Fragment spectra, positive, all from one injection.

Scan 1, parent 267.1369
(70.066, 20), (74.060, 111) "C3H8NO+ (C10H11NO3 lost)", (84.081, 38), (86.097, 610) "C5H12N+ (C8H7NO4 lost)", (120.081, 144) "C8H10N+ (C5H9NO4 lost)", (132.102, 809) "C6H14NO2+ (C7H5NO2 lost)", (143.118, 999) "C7H15N2O+ (C6H4O3 lost)", (166.086, 70) "C9H12NO2+ (C4H7NO2 lost)", (171.113, 93) "C8H15N2O2+ (C5H4O2 lost)", (189.123, 782), (267.134, 34) "C13H19N2O4+ precursor"
Annotation: Ion formula probably C13H19N2O4+. (p = 0.63). Eluted at 1.0 min.

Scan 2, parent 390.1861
(70.065, 21), (84.045, 207) "C4H6NO+", (84.081, 25), (86.097, 999) "C5H12N+", (102.055, 206) "C4H8NO2+", (129.066, 29), (129.102, 45) "C6H13N2O+", (130.050, 140) "C5H8NO3+", (141.066, 20), (148.060, 333) "C5H10NO4+", (152.107, 24), (170.118, 24), (197.129, 161) "C10H17N2O2+ (C6H11NO6 lost)", (215.139, 615) "C10H19N2O3+ (C6H9NO5 lost)", (225.123, 36), (241.082, 90) "C10H13N2O5+ (C6H15NO3 lost)", (243.134, 369) "C11H19N2O4+ (C5H9NO4 lost)", (259.093, 172) "C10H15N2O6+ (C6H13NO2 lost)", (277.103, 32), (390.183, 23) "C16H28N3O8+ precursor"
Annotation: Tentatively Leu-Glu-Glu, CC(C)CC(N)C(=O)NC(CCC(=O)O)C(=O)NC(CCC(=O)O)C(=O)O or a related isomer (C16H27N3O8, [M+H]+). (p = 0.52). Eluted at 1.0 min.
Structure candidates for C16H27N3O8 [M+H]+, most likely first: Leu-Glu-Glu, CC(C)CC(N)C(=O)NC(CCC(=O)O)C(=O)NC(CCC(=O)O)C(=O)O (0.40); Ile-Glu-Glu, CCC(C)C(N)C(=O)NC(CCC(=O)O)C(=O)NC(CCC(=O)O)C(=O)O (0.06); something else (0.54)

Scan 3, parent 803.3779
(70.066, 294) "C4H8N+", (75.096, 44), (76.039, 45) "C2H6NO2+", (84.081, 999) "C5H10N+", (101.107, 69) "C5H13N2+", (129.102, 148) "C6H13N2O+", (157.098, 76) "C7H13N2O2+", (162.887, 53), (195.110, 54), (240.135, 60) "C11H18N3O3+", (245.013, 56) "C5H9O11+", (252.905, 59), (339.172, 55), (390.724, 68), (436.035, 59), (441.292, 66), (451.323, 56) "C19H43N6O6+", (750.803, 55)
Annotation: Ion C33H55N8O15+, likely [M+H]+ of C33H54N8O15; structure open. This scan alone may not settle the call. (p = 0.79). Eluted at 1.1 min.
Structure candidates for C33H54N8O15 [M+H]+, most likely first: CC(C)C(NC(=O)C(CC(=O)O)NC(=O)C(CCC(=O)O)NC(=O)C(N)CCCCN)C(=O)N1CCCC1C(=O)NC(CO)C(=O)NC(CCC(=O)O)C(=O)O (in silico) (0.16); something else (0.84)

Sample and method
Instrument: Q Exactive
Preparation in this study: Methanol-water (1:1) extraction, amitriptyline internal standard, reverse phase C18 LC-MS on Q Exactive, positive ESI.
Sample: setting: anaerobic; run type: medium control; treatment: reference chemical mix; medium: diluted BHI; extract: methanol-water (1:1); time: 6 h; method: C18 reverse phase, positive ESI, Q Exactive
Title: Bacteroides thetaiotaomicron
